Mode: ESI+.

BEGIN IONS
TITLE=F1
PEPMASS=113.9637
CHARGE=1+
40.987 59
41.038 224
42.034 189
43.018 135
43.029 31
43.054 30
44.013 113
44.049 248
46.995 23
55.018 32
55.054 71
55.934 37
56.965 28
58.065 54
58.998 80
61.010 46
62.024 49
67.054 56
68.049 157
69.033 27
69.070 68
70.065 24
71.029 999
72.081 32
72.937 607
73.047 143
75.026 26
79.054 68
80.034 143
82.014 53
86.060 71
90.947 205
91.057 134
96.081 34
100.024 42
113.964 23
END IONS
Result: No confident formula. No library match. Retention time: 334 s. Energy setting: 35.

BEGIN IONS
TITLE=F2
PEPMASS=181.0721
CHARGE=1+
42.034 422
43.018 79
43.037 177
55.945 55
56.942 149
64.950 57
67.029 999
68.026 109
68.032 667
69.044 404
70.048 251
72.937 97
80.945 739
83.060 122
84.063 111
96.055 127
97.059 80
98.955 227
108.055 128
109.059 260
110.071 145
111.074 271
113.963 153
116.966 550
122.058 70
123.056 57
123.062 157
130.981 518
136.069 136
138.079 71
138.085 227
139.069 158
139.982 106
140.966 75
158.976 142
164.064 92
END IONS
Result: Peaks explained: 69.044 C3H5N2+, 67.029 C3H3N2+, 42.034 C2H4N+. Likely formula C7H8N4O2 ([M+H]+, ion C7H9N4O2+). Much of the strong signal is not assigned to this ion. Retention time: 334 s. Energy setting: 35.

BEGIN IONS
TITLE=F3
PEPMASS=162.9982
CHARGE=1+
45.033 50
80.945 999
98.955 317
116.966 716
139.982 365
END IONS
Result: Reads as inorganic or metal-containing ion. Estimated probability 0.80. Retention time: 334 s. Energy setting: 35.

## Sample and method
Sample origin: Homo sapiens
Mass spectrometer: Thermo Orbitrap Fusion Lumos Tribrid
Material: bone marrow serum
Method: reversed-phase positive
Time: day 28 after CAR T infusion
Treatment: CD19 CAR T cell therapy
Clinical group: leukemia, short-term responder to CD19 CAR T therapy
Run details: outcome: Short term responders
Study: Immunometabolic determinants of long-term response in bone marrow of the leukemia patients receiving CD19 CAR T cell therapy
